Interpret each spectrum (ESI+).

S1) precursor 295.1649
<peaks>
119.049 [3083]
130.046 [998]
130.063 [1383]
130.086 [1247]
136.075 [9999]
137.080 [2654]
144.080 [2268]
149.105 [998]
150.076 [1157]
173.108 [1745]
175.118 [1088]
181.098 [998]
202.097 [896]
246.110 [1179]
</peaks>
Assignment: Likely H-Tyr-Leu-OH, CC(C)CC(NC(=O)C(N)Cc1ccc(O)cc1)C(=O)O or a close isomer (C15H22N2O4, [M+H]+). RT = 2.1 min.
Peaks: 150.076: C5H12NO4+; 144.080: C10H10N+; 136.075: C8H10NO+; 130.086: C6H12NO2+; 119.049: C8H7O+
Candidates for C15H22N2O4 [M+H]+, with the chance of each: H-Tyr-Ile-OH, CCC(C)C(NC(=O)C(N)Cc1ccc(O)cc1)C(=O)O 0.07; H-Tyr-Leu-OH, CC(C)CC(NC(=O)C(N)Cc1ccc(O)cc1)C(=O)O 0.05; H-Leu-Tyr-OH, CC(C)CC(N)C(=O)NC(Cc1ccc(O)cc1)C(=O)O 0.05; none of these 0.83

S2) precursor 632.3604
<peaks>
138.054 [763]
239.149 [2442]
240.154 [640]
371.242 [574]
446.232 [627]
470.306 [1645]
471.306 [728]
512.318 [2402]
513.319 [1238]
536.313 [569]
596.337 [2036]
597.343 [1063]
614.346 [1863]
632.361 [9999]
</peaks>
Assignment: Mass differences fit H2O to 614.346, 2 H2O to 596.337, C6H10O5 to 470.306. Candidate ion formulas, none certain: C35H54NO7S+, score 0.28. RT = 2.5 min

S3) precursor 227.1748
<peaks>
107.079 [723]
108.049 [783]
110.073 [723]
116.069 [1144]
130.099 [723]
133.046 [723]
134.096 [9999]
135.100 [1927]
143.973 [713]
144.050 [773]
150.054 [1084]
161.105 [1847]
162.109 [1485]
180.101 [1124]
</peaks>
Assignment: Best ion formula, uncertain: C12H23N2O2+. RT = 1.4 min.
Peaks: 134.096: C9H12N+; 116.069: C5H10NO2+

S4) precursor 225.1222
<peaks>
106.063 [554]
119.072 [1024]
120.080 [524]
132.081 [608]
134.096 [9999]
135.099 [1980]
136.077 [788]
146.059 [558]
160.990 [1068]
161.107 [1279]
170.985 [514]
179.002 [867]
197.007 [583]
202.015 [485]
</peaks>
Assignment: Best ion formula, uncertain: C11H17N2O3+. RT = 1.4 min.
Peaks: 161.107: C10H13N2+; 146.059: C9H8NO+; 134.096: C9H12N+; 132.081: C9H10N+; 120.080: C8H10N+; 119.072: C8H9N+•

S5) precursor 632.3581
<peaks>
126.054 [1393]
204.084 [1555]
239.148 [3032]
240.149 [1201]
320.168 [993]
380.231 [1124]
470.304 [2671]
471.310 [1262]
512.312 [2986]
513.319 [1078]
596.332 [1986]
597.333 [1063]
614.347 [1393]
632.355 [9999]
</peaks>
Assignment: Mass differences fit H2O to 614.347, C6H10O5 to 470.304. Candidate ion formulas, none certain: C33H55NNaO7S+, score 0.23. RT = 2.4 min

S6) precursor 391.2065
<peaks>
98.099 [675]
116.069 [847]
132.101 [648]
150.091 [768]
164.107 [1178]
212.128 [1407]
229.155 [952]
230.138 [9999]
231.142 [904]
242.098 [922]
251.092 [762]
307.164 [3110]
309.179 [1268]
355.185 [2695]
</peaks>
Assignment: Ion C17H31N2O8+, likely [M+H]+ of C17H30N2O8; structure open. RT = 1.5 min.
Peaks: 355.185: C17H27N2O6+; 309.179: C16H25N2O4+; 307.164: C16H23N2O4+; 230.138: C11H20NO4+; 229.155: C11H21N2O3+; 212.128: C11H18NO3+; 164.107: C10H14NO+; 150.091: C9H12NO+; 132.101: C6H14NO2+; 116.069: C5H10NO2+
Candidates for C17H30N2O8 [M+H]+, with the chance of each: CC(C)CC(NCC(=O)C(O)C(O)C(O)CO)C(=O)N1CCCC1C(=O)O (in silico) 0.17; CCC(C)C(NCC(=O)C(O)C(O)C(O)CO)C(=O)N1CCCC1C(=O)O (in silico) 0.03; none of these 0.80

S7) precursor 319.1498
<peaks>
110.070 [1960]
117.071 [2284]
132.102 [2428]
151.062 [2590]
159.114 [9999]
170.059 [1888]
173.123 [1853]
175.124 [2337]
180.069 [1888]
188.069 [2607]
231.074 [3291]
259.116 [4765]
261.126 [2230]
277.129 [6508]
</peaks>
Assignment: By mass alone: 132.102 C6H14NO2+. RT = 2.2 min

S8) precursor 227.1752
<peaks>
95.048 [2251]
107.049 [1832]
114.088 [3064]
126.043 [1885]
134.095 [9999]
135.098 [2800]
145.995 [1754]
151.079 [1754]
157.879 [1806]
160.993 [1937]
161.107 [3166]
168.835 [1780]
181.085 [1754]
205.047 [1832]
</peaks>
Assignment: Best ion formula, uncertain: C12H23N2O2+. Some main peaks are unassigned, so the spectrum may be mixed. RT = 1.5 min

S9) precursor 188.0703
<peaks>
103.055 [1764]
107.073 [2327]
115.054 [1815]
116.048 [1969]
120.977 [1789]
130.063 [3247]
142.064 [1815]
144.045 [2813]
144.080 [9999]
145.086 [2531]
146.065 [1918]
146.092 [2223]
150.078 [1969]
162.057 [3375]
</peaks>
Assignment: Best ion formula, uncertain: C11H10NO2+. RT = 1.6 min

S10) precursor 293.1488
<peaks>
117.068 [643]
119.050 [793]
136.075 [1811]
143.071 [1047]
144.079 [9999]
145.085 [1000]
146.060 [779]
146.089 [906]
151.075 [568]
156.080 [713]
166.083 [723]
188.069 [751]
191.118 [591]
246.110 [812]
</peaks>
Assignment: Best ion formula, uncertain: C15H21N2O4+. RT = 1.7 min.
Peaks: 191.118: C11H15N2O+; 188.069: C11H10NO2+; 156.080: C11H10N+; 151.075: C9H11O2+; 146.060: C9H8NO+; 144.079: C10H10N+; 143.071: C10H9N+•; 136.075: C8H10NO+

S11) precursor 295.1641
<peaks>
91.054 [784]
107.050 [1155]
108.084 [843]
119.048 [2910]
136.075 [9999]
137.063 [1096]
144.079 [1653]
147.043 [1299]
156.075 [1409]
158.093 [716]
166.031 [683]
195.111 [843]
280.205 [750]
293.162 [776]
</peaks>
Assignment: Ion C15H23N2O4+, likely [M+H]+ of C15H22N2O4; structure open. Likely class: Carboxylic acids and derivatives. RT = 2.1 min.
Peaks: 195.111: C10H15N2O2+; 147.043: C9H7O2+; 144.079: C10H10N+; 136.075: C8H10NO+; 119.048: C8H7O+; 91.054: C7H7+

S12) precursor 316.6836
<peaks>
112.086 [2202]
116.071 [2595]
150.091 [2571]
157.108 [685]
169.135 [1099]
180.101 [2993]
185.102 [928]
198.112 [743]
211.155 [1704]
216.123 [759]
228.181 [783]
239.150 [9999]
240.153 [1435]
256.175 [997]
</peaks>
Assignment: By mass alone: 116.071 C5H10NO2+. RT = 2.5 min

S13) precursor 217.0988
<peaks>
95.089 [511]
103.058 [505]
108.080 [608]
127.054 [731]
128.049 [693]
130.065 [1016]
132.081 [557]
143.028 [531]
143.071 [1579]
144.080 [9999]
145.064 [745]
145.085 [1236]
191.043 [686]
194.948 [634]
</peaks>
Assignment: By mass alone: 132.081 C9H10N+, 130.065 C9H8N+, 128.049 C9H6N+, 127.054 C10H7+, 108.080 C7H10N+. RT = 1.7 min

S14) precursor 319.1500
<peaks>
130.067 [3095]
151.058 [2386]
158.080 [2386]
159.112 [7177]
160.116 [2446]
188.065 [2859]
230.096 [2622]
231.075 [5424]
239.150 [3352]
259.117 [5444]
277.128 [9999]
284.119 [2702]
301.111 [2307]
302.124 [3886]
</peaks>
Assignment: Best ion formula, uncertain: C14H19N6O3+. This scan alone may not settle the call. RT = 2.2 min.
Peaks: 302.124: C14H16N5O3+; 277.128: C13H17N4O3+; 259.117: C13H15N4O2+; 231.075: C12H11N2O3+; 159.112: C7H15N2O2+; 158.080: C7H12NO3+

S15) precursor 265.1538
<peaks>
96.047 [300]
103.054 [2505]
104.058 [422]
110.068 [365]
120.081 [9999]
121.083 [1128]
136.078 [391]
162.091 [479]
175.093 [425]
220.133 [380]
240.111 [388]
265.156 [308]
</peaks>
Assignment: [M+H]+ of C14H20N2O3; a weak lead is Phenylalanylvaline, CC(C)C(NC(=O)C(N)Cc1ccccc1)C(=O)O or something close to it. Likely class: Carboxylic acids and derivatives. RT = 1.6 min.
Peaks: 265.156: precursor; 162.091: C10H12NO+; 120.081: C8H10N+; 103.054: C8H7+
Candidates for C14H20N2O3 [M+H]+, with the chance of each: Phenylalanylvaline, CC(C)C(NC(=O)C(N)Cc1ccccc1)C(=O)O 0.62; none of these 0.38

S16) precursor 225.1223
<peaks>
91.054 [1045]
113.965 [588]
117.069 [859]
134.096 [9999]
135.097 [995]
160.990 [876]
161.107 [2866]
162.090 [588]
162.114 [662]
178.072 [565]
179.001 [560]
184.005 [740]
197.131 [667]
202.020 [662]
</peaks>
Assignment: Ion C11H17N2O3+, likely [M+H]+ of C11H16N2O3; structure open. RT = 1.4 min.
Peaks: 162.090: C10H12NO+; 161.107: C10H13N2+; 134.096: C9H12N+; 117.069: C9H9+; 91.054: C7H7+

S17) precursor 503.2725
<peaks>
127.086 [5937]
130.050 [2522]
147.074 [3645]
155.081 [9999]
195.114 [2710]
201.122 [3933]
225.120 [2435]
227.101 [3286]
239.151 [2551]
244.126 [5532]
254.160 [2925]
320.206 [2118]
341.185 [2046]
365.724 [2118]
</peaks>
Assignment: By mass alone: 130.050 C5H8NO3+. RT = 2.5 min

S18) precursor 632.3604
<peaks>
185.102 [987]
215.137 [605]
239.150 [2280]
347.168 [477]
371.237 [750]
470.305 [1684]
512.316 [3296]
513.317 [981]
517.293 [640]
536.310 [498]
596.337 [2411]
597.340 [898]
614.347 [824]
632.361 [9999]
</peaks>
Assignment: Mass differences fit H2O to 614.347, 2 H2O to 596.337, C6H10O5 to 470.305. RT = 2.5 min

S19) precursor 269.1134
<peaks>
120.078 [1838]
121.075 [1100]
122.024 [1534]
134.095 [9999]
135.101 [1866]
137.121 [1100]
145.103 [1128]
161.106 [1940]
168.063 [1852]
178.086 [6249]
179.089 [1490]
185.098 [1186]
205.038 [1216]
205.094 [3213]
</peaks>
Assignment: Candidate ion formulas, none certain: C12H17N2O5+, score 0.29. RT = 2.1 min

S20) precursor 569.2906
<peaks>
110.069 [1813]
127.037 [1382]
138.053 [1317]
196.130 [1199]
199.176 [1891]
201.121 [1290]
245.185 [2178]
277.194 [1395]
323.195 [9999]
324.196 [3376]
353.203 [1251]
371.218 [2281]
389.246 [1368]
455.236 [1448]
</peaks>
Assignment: Mass differences fit C12H20O10 to 245.185. RT = 2.2 min

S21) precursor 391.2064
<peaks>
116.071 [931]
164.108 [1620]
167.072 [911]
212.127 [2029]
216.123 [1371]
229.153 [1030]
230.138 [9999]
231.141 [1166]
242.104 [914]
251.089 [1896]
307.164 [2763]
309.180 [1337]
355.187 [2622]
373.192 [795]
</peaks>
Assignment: Ion C17H31N2O8+, likely [M+H]+ of C17H30N2O8; structure open. Likely class: Carboxylic acids and derivatives. RT = 1.5 min.
Peaks: 355.187: C17H27N2O6+; 309.180: C16H25N2O4+; 307.164: C16H23N2O4+; 230.138: C11H20NO4+; 229.153: C11H21N2O3+; 216.123: C10H18NO4+; 212.127: C11H18NO3+; 116.071: C5H10NO2+
Candidates for C17H30N2O8 [M+H]+, with the chance of each: CC(C)CC(NCC(=O)C(O)C(O)C(O)CO)C(=O)N1CCCC1C(=O)O (in silico) 0.17; CCC(C)C(NCC(=O)C(O)C(O)C(O)CO)C(=O)N1CCCC1C(=O)O (in silico) 0.03; none of these 0.80

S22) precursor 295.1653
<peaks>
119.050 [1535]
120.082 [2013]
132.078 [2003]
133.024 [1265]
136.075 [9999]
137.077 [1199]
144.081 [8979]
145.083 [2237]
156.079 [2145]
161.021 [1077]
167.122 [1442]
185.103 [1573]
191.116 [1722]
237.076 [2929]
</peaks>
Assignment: Likely H-Tyr-Leu-OH, CC(C)CC(NC(=O)C(N)Cc1ccc(O)cc1)C(=O)O or a close isomer (C15H22N2O4, [M+H]+). This scan alone may not settle the call. RT = 1.6 min.
Peaks: 191.116: C11H15N2O+; 156.079: C11H10N+; 144.081: C10H10N+; 136.075: C8H10NO+; 133.024: C3H5N2O4+
Candidates for C15H22N2O4 [M+H]+, with the chance of each: H-Tyr-Leu-OH, CC(C)CC(NC(=O)C(N)Cc1ccc(O)cc1)C(=O)O 0.36; H-Tyr-Ile-OH, CCC(C)C(NC(=O)C(N)Cc1ccc(O)cc1)C(=O)O 0.08; none of these 0.56

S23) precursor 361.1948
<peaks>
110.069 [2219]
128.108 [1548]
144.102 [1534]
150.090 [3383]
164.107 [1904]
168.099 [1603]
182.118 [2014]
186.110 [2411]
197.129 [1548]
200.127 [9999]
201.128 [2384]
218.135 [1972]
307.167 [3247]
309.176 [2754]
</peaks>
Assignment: By mass alone: 164.107 C10H14NO+, 144.102 C7H14NO2+. RT = 1.6 min

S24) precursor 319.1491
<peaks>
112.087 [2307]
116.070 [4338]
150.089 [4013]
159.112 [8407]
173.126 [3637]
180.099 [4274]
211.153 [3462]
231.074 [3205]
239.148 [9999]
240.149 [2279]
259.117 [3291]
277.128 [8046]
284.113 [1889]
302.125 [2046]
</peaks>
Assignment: Best ion formula, uncertain: C14H19N6O3+. This scan alone may not settle the call. RT = 2.4 min.
Peaks: 302.125: C14H16N5O3+; 284.113: C14H14N5O2+; 277.128: C13H17N4O3+; 259.117: C13H15N4O2+; 231.074: C10H9N5O2+•; 180.099: C8H12N4O+•; 159.112: C7H15N2O2+; 150.089: C7H10N4+•; 116.070: C5H10NO2+; 112.087: C5H10N3+

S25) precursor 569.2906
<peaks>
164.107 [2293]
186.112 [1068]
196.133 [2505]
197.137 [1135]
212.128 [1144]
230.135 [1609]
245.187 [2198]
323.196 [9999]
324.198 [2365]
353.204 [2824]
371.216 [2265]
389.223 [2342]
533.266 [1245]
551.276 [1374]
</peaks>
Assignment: Mass differences fit 2 H2O to 533.266, C12H20O10 to 245.187. RT = 2.3 min

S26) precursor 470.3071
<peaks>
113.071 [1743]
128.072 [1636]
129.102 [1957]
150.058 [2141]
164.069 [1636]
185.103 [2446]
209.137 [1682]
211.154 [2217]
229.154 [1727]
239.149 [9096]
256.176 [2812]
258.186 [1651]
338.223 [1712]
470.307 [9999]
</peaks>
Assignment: By mass alone: 113.071 C5H9N2O+. RT = 2.3 min

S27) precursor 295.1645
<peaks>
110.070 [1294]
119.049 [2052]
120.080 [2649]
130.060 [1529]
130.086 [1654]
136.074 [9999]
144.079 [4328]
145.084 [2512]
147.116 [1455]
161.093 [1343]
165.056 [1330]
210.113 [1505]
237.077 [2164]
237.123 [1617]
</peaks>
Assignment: Best ion formula, uncertain: C15H23N2O4+. RT = 1.4 min.
Peaks: 237.123: C12H17N2O3+; 210.113: C11H16NO3+; 165.056: C12H7N+•; 147.116: C11H15+; 145.084: C7H13O3+; 136.074: C8H10NO+; 130.086: C6H12NO2+; 120.080: C8H10N+; 119.049: C8H7O+

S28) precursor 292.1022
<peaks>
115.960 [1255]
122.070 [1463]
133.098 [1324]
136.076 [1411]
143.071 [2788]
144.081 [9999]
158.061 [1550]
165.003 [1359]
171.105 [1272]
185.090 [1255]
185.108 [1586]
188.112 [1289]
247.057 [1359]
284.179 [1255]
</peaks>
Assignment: By mass alone: 144.081 C10H10N+, 136.076 C8H10NO+, 122.070 C6H8N3+. RT = 2.0 min

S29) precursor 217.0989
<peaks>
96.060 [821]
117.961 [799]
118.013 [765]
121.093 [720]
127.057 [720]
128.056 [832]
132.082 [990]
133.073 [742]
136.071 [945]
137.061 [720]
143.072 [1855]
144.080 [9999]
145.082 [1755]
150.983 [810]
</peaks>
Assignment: No confident match or formula. RT = 2.0 min

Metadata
Organisms in the study include: Homo sapiens, Rattus norvegicus
Instrument: maXis
Preparation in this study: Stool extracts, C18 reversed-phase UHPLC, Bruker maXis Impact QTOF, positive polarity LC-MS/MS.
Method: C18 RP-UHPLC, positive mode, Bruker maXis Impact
Material: stool
Study: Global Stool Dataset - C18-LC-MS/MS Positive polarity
